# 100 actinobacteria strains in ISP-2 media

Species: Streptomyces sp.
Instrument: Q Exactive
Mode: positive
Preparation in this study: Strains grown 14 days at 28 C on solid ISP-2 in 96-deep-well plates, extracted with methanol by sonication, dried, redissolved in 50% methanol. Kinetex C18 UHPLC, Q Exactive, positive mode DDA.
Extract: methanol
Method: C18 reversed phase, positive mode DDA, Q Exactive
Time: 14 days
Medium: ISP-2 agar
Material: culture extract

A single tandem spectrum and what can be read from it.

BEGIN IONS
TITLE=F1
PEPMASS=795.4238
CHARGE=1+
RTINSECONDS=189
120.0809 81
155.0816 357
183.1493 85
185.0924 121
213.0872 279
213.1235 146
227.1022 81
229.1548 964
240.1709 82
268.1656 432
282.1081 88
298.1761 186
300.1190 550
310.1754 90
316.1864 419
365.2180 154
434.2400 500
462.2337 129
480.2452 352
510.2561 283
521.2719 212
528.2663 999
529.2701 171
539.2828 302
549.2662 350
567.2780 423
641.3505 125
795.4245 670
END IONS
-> Fragments with one fitting formula: 155.0816 C7H11N2O2+, 120.0809 C8H10N+. No confident formula. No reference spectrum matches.
